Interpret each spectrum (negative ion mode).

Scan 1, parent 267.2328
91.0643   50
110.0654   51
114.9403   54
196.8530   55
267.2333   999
Composition C17H31O2-; not identified further. May be an in-source fragment. tR 11.7 min. CE 30.

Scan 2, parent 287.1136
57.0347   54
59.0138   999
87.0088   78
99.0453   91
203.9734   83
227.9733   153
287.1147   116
Tentative composition C13H19O7-. The spectrum may be mixed. tR 11.8 min. CE 30.
Annotated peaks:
57.0347 = C3H5O-
59.0138 = C2H3O2-
87.0088 = C3H3O3-
99.0453 = C5H7O2-
287.1147 = C13H19O7- precursor

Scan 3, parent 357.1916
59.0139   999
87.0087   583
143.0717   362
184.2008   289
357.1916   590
Tentative composition C18H29O7-. The spectrum may be mixed. tR 11.8 min. CE 30.
Annotated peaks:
59.0139 = C2H3O2-
87.0087 = C3H3O3-
143.0717 = C7H11O3-
357.1916 = C18H29O7- precursor

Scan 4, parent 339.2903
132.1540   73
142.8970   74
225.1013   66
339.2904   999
Tentative composition C21H39O3-. A better scan would help confirm this. The spectrum may be mixed. tR 11.8 min. CE 30.

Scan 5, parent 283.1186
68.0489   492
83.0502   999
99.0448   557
Tentative composition C14H19O6-. The spectrum may be mixed. tR 11.7 min. CE 30.
Annotated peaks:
83.0502 = C5H7O-
99.0448 = C5H7O2-

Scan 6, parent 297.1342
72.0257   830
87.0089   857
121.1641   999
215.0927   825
Tentative composition C15H21O6-. This ion alone may not settle the call. The spectrum may be mixed. tR 11.7 min. CE 30.

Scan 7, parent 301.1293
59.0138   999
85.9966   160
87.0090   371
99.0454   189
Tentative composition C14H21O7-. The spectrum may be mixed. tR 11.8 min. CE 30.
Annotated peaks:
59.0138 = C2H3O2-
87.0090 = C3H3O3-
99.0454 = C5H7O2-

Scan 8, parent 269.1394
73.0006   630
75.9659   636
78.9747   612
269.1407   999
Tentative composition C14H21O5-. A better scan would help confirm this. The spectrum may be mixed. tR 11.8 min. CE 30.

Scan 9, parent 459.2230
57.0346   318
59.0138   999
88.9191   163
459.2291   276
Tentative composition C22H35O10-. This ion alone may not settle the call. The spectrum may be mixed. tR 11.7 min. CE 30.
Annotated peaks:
57.0346 = C3H5O-
59.0138 = C2H3O2-

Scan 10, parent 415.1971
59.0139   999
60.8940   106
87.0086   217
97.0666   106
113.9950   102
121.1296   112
Composition C20H31O9-; not identified further. A better scan would help confirm this. The spectrum may be mixed. tR 11.8 min. CE 30.
Annotated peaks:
59.0139 = C2H3O2-
87.0086 = C3H3O3-
97.0666 = C6H9O-
113.9950 = C4H2O4-•

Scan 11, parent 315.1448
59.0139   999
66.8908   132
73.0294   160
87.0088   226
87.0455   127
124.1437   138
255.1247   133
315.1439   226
Tentative composition C15H23O7-. tR 11.7 min. CE 30.
Annotated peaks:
59.0139 = C2H3O2-
73.0294 = C3H5O2-
87.0088 = C3H3O3-
87.0455 = C4H7O2-
255.1247 = C13H19O5- (loss of C2H4O2)
315.1439 = C15H23O7- precursor

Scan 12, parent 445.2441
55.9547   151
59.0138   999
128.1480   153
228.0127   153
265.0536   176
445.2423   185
Tentative composition C22H37O9-. A better scan would help confirm this. The spectrum may be mixed. tR 11.8 min. CE 30.
Annotated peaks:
59.0138 = C2H3O2-
445.2423 = C22H37O9- precursor

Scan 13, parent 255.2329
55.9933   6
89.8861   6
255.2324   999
Tentative composition C16H31O2-. A better scan would help confirm this. tR 11.7 min. CE 30.

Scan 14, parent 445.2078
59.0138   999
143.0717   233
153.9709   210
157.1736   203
Tentative composition C21H33O10-. A better scan would help confirm this. The spectrum may be mixed. tR 11.8 min. CE 30.
Annotated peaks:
59.0138 = C2H3O2-
143.0717 = C7H11O3-

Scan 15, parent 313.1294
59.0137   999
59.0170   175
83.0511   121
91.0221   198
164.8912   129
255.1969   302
Tentative composition C15H21O7-. A better scan would help confirm this. The spectrum may be mixed. tR 11.8 min. CE 30.
Annotated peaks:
59.0137 = C2H3O2-
83.0511 = C5H7O-

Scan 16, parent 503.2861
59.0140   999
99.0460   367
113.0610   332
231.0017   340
Tentative composition C25H43O10-. This ion alone may not settle the call. The spectrum may be mixed. tR 11.7 min. CE 30.
Annotated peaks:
59.0140 = C2H3O2-
99.0460 = C5H7O2-
113.0610 = C6H9O2-

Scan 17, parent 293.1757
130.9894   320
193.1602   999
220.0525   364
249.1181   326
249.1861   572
Likely formula C17H26O4 ([M-H]-, ion C17H25O4-). tR 11.7 min. CE 30.
Annotated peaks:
193.1602 = C13H21O-
249.1861 = C16H25O2- (loss of CO2)

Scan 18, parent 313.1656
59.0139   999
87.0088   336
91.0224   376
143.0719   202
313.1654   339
Tentative composition C16H25O6-. A better scan would help confirm this. The spectrum may be mixed. tR 11.7 min. CE 30.
Annotated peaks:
59.0139 = C2H3O2-
87.0088 = C3H3O3-
143.0719 = C7H11O3-
313.1654 = C16H25O6- precursor

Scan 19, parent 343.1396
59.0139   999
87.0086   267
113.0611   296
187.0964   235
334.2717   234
Composition C16H23O8-; not identified further. A better scan would help confirm this. The spectrum may be mixed. tR 11.7 min. CE 30.
Annotated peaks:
59.0139 = C2H3O2-
87.0086 = C3H3O3-
113.0611 = C6H9O2-

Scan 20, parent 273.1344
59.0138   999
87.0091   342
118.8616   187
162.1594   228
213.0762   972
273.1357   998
Tentative composition C13H21O6-. tR 11.7 min. CE 30.
Annotated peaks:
59.0138 = C2H3O2-
87.0091 = C3H3O3-
213.0762 = C10H13O5- (loss of C3H8O)
273.1357 = C13H21O6- precursor

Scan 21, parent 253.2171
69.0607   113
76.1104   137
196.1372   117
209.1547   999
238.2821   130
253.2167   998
Likely formula C16H30O2 ([M-H]-, ion C16H29O2-). The spectrum may be mixed. tR 11.7 min. CE 30.
Annotated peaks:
209.1547 = C13H21O2- (loss of C3H8)
253.2167 = C16H29O2- precursor

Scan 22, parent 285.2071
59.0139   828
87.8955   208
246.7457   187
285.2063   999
Tentative composition C16H29O4-. The spectrum may be mixed. tR 11.8 min. CE 30.
Annotated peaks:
59.0139 = C2H3O2-
285.2063 = C16H29O4- precursor

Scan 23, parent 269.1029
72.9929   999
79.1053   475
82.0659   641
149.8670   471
Tentative composition C13H17O6-. The spectrum may be mixed. tR 11.7 min. CE 30.

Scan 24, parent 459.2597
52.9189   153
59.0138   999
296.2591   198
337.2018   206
Composition C23H39O9-; not identified further. A better scan would help confirm this. The spectrum may be mixed. tR 11.8 min. CE 30.
Annotated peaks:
59.0138 = C2H3O2-
337.2018 = C19H29O5-

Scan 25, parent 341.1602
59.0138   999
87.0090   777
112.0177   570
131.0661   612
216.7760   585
Tentative composition C17H25O7-. The spectrum may be mixed. tR 11.7 min. CE 30.
Annotated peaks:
59.0138 = C2H3O2-
87.0090 = C3H3O3-

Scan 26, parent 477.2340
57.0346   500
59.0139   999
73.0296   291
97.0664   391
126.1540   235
Tentative composition C22H37O11-. The spectrum may be mixed. tR 11.8 min. CE 30.
Annotated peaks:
57.0346 = C3H5O-
59.0139 = C2H3O2-
73.0296 = C3H5O2-
97.0664 = C6H9O-

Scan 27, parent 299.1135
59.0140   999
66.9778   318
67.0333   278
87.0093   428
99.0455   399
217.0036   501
Tentative composition C14H19O7-. The spectrum may be mixed. tR 11.7 min. CE 30.
Annotated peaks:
59.0140 = C2H3O2-
87.0093 = C3H3O3-
99.0455 = C5H7O2-

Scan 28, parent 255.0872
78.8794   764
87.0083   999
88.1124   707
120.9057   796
Tentative composition C12H15O6-. The spectrum may be mixed. tR 11.7 min. CE 30.

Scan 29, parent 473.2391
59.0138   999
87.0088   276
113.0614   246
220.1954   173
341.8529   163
Tentative composition C23H37O10-. A better scan would help confirm this. The spectrum may be mixed. tR 11.8 min. CE 30.
Annotated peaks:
59.0138 = C2H3O2-
87.0088 = C3H3O3-
113.0614 = C6H9O2-

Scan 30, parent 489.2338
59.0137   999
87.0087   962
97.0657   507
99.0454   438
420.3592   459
Tentative composition C23H37O11-. This ion alone may not settle the call. The spectrum may be mixed. tR 11.8 min. CE 30.
Annotated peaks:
59.0137 = C2H3O2-
87.0087 = C3H3O3-
97.0657 = C6H9O-
99.0454 = C5H7O2-

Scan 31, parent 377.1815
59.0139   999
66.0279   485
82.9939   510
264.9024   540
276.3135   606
Tentative composition C17H29O9-. A better scan would help confirm this. Some main peaks are unassigned, so the spectrum may be mixed. The spectrum may be mixed. tR 11.7 min. CE 30.

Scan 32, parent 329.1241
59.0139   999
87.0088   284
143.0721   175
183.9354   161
Composition C15H21O8-; not identified further. A better scan would help confirm this. The spectrum may be mixed. tR 11.8 min. CE 30.
Annotated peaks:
59.0139 = C2H3O2-
87.0088 = C3H3O3-
143.0721 = C7H11O3-

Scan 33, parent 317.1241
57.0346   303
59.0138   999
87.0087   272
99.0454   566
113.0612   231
Tentative composition C14H21O8-. The spectrum may be mixed. tR 11.8 min. CE 30.
Annotated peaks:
57.0346 = C3H5O-
59.0138 = C2H3O2-
87.0087 = C3H3O3-
99.0454 = C5H7O2-
113.0612 = C6H9O2-

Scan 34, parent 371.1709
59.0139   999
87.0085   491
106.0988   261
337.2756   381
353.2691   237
Tentative composition C18H27O8-. The spectrum may be mixed. tR 11.8 min. CE 30.
Annotated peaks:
59.0139 = C2H3O2-
87.0085 = C3H3O3-

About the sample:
Source: Caenorhabditis elegans
Instrument: Thermo Orbitrap ID-X Tribrid
Time: day 1 adult
Medium: NGM plates with OP50, 51 mM NaCl
Genotype: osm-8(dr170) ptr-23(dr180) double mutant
Method: negative mode lipidomics, C18
Material: whole worms (day 1 adults)
Sample metadata: sample source: C.Elegans tissue
Project: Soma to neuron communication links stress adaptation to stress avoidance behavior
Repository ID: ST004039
